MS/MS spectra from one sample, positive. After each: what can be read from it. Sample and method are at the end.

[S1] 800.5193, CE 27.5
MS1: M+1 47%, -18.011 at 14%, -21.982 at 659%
57.0059	9
85.9252	10
86.0967	45	C5H12N+
91.9519	26
146.9821	91	C2H5NaO4P+
179.9125	11
184.0747	69
376.8452	11
444.2610	12
595.4670	15
617.4541	100
628.9030	12
741.4464	14	C41H67NaO8P+ (loss of C3H9N)
Assignment: Ion C44H76NNaO8P+, likely [M+Na]+ of C44H76NO8P; structure open. Likely class: Glycerophospholipids. (p = 0.90). Eluted at 415 s.

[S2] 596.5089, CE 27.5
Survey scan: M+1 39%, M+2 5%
55.0549	5	C4H7+
57.0703	18	C4H9+
71.0859	26	C5H11+
82.9000	5
83.0858	8	C6H11+
85.1015	21	C6H13+
87.0443	6	C4H7O2+
89.0600	100
91.9502	18
91.9553	6
133.0864	56
172.0074	6
177.1122	14
282.9968	6
571.4515	6
Assignment: Ion C32H70NO8+, likely [M+NH4]+ of C32H66O8; structure open. Likely class: Organooxygen compounds. (p = 0.83). Eluted at 348 s.
Chance of each structure for C32H66O8 [M+NH4]+: CCCCCCCCCCCCCCCCCCOCCOCCOCCOCCOCCOCCOCCO (0.49) | something else (0.51)

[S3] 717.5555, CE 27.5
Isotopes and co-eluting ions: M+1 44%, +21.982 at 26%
86.0970	4
91.9504	5
100.1115	2
173.9727	3
184.0739	100	C5H15NO4P+
360.8311	2
398.8153	2
409.9591	2
497.2802	4
573.9985	2
Assignment: Ion C39H78N2O7P+, likely [M+H]+ of C39H77N2O7P; structure open. A better scan would help confirm this. (p = 0.83). Eluted at 401 s.

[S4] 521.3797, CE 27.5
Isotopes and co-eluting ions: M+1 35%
57.0704	31	C4H9+
60.9643	17
91.9492	29
91.9540	29
96.9213	22
127.1121	51	C8H15O+
164.2083	20
165.1568	20
327.2534	49
349.2365	31	C19H34NaO4+ (loss of C10H20O2)
355.2849	76
377.2677	39	C21H38NaO4+ (loss of C8H16O2)
415.9619	21
497.3130	22
521.3812	100	C29H54NaO6+ precursor
Assignment: Ion C29H54NaO6+, likely [M+Na]+ of C29H54O6; structure open. Likely class: Glycerolipids. (p = 0.94). Eluted at 421 s.

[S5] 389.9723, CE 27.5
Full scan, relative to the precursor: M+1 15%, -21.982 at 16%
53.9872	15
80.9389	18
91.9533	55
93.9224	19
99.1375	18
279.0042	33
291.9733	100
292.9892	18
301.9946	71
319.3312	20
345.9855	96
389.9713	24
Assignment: Likely inorganic or metal-containing ion. (p = 0.80). Eluted at 354 s.

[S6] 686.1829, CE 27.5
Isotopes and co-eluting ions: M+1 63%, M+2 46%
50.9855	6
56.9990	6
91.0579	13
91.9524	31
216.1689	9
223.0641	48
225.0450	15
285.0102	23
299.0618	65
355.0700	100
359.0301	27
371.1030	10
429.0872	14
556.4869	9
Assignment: Likely siloxane background ion. (p = 0.95). Eluted at 387 s.

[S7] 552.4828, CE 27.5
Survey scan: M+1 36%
57.0704	18	C4H9+
60.9339	9
71.0858	21	C5H11+
85.1015	16	C6H13+
89.0599	100
91.9524	49
104.1077	11
133.0865	75
177.1123	18
210.7911	13
214.9776	10
375.3574	11
376.3339	11
404.3899	13	C27H50NO+ (loss of C3H16O6)
508.9818	13
509.0502	15
Assignment: Ion C30H66NO7+, likely [M+NH4]+ of C30H62O7; structure open. Likely class: Organooxygen compounds. (p = 0.82). Eluted at 354 s.
Chance of each structure for C30H62O7 [M+NH4]+: CCCCCCCCCCCCCCCCCCOCCOCCOCCOCCOCCOCCO (0.46) | something else (0.54)

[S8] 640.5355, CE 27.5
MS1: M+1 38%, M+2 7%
57.0704	19	C4H9+
71.0859	23	C5H11+
85.1016	15	C6H13+
89.0600	100
91.9503	18
97.1017	8	C7H13+
111.1173	7	C8H15+
117.0913	7	C6H13O2+
133.0864	63
177.1130	13
Assignment: [M+NH4]+ of C34H70O9; a weak lead is CCCCCCCCCCCCCCCCCCOCCOCCOCCOCCOCCOCCOCCOCCO or something close to it. Likely class: Organooxygen compounds. (p = 0.61). Eluted at 343 s.
Chance of each structure for C34H70O9 [M+NH4]+: CCCCCCCCCCCCCCCCCCOCCOCCOCCOCCOCCOCCOCCOCCO (0.61) | something else (0.39)

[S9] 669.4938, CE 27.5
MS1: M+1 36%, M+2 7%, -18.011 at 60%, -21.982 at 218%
54.0472	5
60.9203	2
79.9570	2
86.0967	22	C5H12N+
91.9511	9
93.8898	2
145.0616	2
146.9824	22	C2H5NaO4P+
464.4466	4
486.4299	100
610.4241	33	C32H62NNaO6P+ (loss of C3H9N)
669.4947	3	C35H71N2NaO6P+ precursor
Assignment: Tentatively the lipid SM 30:1;O2 (C35H71N2O6P, [M+Na]+). (p = 0.53). Eluted at 346 s.

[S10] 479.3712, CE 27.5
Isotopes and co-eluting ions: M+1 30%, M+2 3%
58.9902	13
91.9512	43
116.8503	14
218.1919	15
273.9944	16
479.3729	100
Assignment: Composition C27H52NaO5+; not identified further. A better scan would help confirm this. Eluted at 402 s.

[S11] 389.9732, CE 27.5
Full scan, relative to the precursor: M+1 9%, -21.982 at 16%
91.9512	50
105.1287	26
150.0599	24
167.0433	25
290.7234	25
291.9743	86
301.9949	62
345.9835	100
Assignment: Likely inorganic or metal-containing ion. (p = 0.80). Eluted at 399 s.

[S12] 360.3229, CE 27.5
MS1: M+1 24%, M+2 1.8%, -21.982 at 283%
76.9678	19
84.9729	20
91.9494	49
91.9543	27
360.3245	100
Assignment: Composition C22H43NNaO+; not identified further. This ion alone may not settle the call. Much of the strong signal is not assigned to this ion. Eluted at 357 s.

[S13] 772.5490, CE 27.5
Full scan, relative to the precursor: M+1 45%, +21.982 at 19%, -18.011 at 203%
62.9609	3
83.1126	3
86.0968	3
91.9496	10
120.9134	3
128.9341	2
184.0740	100	C5H15NO4P+
259.2505	3
305.0411	4
462.1693	3
652.0725	3
Assignment: Tentatively the lipid PC 34:3;O (C42H78NO9P, [M+H]+). A better scan would help confirm this. (p = 0.67). Eluted at 414 s.

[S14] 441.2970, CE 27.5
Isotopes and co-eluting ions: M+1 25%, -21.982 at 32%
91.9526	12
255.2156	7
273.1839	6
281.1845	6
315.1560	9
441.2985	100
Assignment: Best ion formula, uncertain: C26H42NaO4+. Eluted at 351 s.

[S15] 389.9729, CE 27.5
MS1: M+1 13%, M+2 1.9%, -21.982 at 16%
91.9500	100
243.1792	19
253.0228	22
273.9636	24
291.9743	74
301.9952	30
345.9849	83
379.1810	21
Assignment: Likely inorganic or metal-containing ion. (p = 0.80). Eluted at 376 s.

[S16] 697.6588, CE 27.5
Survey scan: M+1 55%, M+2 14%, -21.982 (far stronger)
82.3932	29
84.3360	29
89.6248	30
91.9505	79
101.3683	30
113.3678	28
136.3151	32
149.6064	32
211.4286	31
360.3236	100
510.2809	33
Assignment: Composition C44H86N2NaO2+; not identified further. This ion alone may not settle the call. Much of the strong signal is not assigned to this ion. Eluted at 352 s.

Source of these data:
Mass spectrometer: Thermo Q Exactive Orbitrap
Run type: pooled QC
Sample: material: Blood (plasma); chromatography: Reversed phase; Thermo Acclaim C30 (150 x 2.1mm,3um)
Data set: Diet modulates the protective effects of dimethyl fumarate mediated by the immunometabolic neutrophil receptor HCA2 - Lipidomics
